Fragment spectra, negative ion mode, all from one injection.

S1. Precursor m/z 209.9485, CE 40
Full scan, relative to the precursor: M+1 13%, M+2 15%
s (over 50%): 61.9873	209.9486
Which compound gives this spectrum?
Reads as inorganic or metal-containing ion. A better scan would help confirm this. Estimated probability 0.78. Observed at 351 s.

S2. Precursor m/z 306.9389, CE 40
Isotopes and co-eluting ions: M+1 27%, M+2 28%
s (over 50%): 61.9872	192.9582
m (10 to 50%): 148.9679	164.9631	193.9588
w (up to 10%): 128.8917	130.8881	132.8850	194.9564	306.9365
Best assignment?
Reads as inorganic or metal-containing ion. Estimated probability 0.80. Observed at 351 s.

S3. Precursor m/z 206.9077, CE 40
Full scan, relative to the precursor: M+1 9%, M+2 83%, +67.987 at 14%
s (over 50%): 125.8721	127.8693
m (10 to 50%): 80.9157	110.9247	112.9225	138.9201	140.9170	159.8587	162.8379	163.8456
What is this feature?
Reads as inorganic or metal-containing ion. Estimated probability 0.80. Observed at 351 s.

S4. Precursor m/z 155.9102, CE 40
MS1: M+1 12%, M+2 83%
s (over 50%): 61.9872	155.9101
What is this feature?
Reads as inorganic or metal-containing ion. A better scan would help confirm this. Estimated probability 0.78. Observed at 352 s.

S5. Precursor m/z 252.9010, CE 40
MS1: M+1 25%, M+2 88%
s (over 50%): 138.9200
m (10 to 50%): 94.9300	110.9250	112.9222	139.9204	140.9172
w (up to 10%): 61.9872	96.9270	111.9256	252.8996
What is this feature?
Reads as inorganic or metal-containing ion. Estimated probability 0.80. Observed at 352 s.

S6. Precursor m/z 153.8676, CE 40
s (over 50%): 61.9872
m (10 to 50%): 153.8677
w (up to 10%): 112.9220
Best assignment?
Reads as inorganic or metal-containing ion. A better scan would help confirm this. Estimated probability 0.78. Observed at 352 s.

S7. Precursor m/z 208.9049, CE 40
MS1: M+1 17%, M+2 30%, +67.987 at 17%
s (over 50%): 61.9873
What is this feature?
Reads as inorganic or metal-containing ion. Estimated probability 0.80. Observed at 352 s.

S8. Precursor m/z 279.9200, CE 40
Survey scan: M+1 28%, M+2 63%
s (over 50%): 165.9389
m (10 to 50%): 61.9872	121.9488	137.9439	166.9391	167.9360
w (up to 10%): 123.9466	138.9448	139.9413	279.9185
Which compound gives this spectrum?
Reads as inorganic or metal-containing ion. Estimated probability 0.80. Observed at 352 s.

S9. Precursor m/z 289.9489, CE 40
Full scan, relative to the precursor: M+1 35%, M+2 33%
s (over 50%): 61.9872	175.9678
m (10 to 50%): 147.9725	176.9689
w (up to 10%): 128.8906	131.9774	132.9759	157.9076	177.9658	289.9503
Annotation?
Reads as inorganic or metal-containing ion. Estimated probability 0.80. Observed at 352 s.

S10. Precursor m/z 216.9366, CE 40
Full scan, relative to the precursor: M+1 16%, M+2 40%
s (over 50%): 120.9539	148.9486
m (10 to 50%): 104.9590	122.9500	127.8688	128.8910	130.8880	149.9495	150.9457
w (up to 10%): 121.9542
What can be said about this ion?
Reads as inorganic or metal-containing ion. Estimated probability 0.80. Observed at 352 s.

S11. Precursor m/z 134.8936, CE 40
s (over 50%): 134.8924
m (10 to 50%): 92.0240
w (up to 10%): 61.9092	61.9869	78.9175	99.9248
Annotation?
Reads as inorganic or metal-containing ion. Estimated probability 0.80. The spectrum may be mixed. Observed at 352 s.

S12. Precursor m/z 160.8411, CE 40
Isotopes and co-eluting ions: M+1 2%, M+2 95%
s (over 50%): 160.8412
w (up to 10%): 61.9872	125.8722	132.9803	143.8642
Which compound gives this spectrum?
Reads as inorganic or metal-containing ion. A better scan would help confirm this. Estimated probability 0.78. Observed at 352 s.

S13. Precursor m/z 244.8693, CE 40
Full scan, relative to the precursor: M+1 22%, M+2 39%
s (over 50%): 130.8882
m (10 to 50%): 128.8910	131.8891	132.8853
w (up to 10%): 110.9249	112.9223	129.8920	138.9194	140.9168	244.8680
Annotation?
Reads as inorganic or metal-containing ion. Estimated probability 0.80. Observed at 352 s.

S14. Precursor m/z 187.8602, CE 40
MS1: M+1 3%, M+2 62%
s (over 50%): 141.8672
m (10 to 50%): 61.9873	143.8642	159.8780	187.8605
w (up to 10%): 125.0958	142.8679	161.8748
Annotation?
Reads as inorganic or metal-containing ion. Estimated probability 0.80. Observed at 353 s.

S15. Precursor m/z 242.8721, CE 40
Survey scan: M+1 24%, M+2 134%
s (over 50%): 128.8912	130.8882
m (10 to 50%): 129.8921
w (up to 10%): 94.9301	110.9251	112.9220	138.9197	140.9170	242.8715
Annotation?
Reads as inorganic or metal-containing ion. Estimated probability 0.80. Observed at 353 s.

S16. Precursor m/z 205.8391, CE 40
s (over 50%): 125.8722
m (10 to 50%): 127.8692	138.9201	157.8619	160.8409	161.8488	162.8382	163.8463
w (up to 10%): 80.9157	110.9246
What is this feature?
Reads as inorganic or metal-containing ion. Estimated probability 0.80. Observed at 353 s.

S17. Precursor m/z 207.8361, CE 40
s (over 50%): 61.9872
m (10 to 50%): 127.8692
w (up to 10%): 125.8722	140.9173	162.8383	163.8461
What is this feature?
Reads as inorganic or metal-containing ion. Estimated probability 0.80. Observed at 353 s.

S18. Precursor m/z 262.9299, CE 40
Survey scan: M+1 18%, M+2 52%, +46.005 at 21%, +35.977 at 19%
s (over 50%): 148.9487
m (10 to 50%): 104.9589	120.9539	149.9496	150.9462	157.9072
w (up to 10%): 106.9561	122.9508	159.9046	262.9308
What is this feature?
Reads as inorganic or metal-containing ion. Estimated probability 0.80. Observed at 353 s.

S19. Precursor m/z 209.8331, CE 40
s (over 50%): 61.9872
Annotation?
Reads as inorganic or metal-containing ion. Estimated probability 0.80. The spectrum may be mixed. Observed at 353 s.

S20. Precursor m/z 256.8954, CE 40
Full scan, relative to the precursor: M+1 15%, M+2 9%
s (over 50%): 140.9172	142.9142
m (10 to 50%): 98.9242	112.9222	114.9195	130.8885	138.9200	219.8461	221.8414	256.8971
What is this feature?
Reads as inorganic or metal-containing ion. Estimated probability 0.80. Observed at 353 s.

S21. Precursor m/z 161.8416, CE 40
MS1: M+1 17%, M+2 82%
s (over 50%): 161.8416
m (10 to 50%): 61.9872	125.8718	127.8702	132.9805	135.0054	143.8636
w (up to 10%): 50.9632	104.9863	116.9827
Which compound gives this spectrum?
Reads as inorganic or metal-containing ion. Estimated probability 0.80. Observed at 353 s.

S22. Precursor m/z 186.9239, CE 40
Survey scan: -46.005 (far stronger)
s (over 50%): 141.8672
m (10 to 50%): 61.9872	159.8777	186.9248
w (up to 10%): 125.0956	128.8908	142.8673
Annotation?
Reads as inorganic or metal-containing ion. Estimated probability 0.80. Observed at 353 s.

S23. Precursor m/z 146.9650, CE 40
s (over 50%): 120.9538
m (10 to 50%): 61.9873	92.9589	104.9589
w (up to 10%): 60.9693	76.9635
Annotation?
Reads as inorganic or metal-containing ion. Estimated probability 0.80. Observed at 353 s.

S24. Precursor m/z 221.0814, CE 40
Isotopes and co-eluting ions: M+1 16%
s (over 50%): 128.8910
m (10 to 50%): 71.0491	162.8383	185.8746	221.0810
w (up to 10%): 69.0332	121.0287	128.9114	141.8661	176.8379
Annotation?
The ion is C12H13O4-. Much of the strong signal is not assigned to this ion. Observed at 353 s.

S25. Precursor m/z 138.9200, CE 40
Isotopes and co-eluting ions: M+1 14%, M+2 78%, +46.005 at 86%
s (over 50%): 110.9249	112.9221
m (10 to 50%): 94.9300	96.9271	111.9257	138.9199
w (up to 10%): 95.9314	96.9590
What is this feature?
Reads as inorganic or metal-containing ion. Estimated probability 0.80. Observed at 353 s.

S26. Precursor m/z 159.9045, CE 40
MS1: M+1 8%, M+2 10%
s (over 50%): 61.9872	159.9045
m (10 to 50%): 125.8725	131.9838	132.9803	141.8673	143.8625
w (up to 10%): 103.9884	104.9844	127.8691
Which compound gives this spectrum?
Reads as inorganic or metal-containing ion. Estimated probability 0.80. Observed at 353 s.

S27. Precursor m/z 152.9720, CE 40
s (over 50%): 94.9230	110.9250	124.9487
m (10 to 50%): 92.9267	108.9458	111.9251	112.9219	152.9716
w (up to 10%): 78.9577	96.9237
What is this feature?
Reads as inorganic or metal-containing ion. Estimated probability 0.80. The spectrum may be mixed. Observed at 354 s.

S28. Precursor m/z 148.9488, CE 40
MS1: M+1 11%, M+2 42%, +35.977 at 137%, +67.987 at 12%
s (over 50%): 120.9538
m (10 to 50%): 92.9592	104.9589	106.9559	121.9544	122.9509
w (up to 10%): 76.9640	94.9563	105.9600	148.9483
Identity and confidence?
Reads as inorganic or metal-containing ion. Estimated probability 0.80. Observed at 354 s.

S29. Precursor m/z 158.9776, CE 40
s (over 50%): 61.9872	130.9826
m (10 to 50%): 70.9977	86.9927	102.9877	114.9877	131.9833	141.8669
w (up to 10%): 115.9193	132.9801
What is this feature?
Reads as inorganic or metal-containing ion. A better scan would help confirm this. Estimated probability 0.78. The spectrum may be mixed. Observed at 354 s.

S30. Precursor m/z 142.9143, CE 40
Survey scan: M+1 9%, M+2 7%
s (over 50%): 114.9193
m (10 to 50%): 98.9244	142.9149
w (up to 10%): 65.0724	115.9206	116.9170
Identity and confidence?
Reads as inorganic or metal-containing ion. Estimated probability 0.80. Observed at 354 s.

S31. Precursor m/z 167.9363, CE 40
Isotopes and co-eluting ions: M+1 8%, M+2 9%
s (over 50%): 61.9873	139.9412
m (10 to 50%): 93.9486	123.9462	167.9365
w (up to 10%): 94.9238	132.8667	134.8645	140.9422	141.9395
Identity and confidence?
Reads as inorganic or metal-containing ion. Estimated probability 0.80. Observed at 354 s.

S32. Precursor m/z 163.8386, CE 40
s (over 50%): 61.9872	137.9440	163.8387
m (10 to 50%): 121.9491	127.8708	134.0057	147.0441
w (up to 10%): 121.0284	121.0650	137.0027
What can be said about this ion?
Reads as inorganic or metal-containing ion. Estimated probability 0.80. Observed at 354 s.

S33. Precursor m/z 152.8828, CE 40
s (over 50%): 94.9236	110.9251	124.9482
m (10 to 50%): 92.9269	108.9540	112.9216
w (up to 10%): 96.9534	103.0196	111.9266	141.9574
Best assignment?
Reads as inorganic or metal-containing ion. Estimated probability 0.80. The spectrum may be mixed. Observed at 354 s.

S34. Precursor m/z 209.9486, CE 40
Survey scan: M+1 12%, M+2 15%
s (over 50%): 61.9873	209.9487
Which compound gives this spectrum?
Reads as inorganic or metal-containing ion. A better scan would help confirm this. Estimated probability 0.78. Observed at 354 s.

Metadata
Sample origin: Homo sapiens
Mass spectrometer: Thermo Q Exactive HF-X Orbitrap
Method: negative ion mode
Strain: SNU-668 Erastin-resistant
Material: gastric cancer cells
Genotype: non-targeting control shRNA
Sample metadata: treatment: Control
Dataset: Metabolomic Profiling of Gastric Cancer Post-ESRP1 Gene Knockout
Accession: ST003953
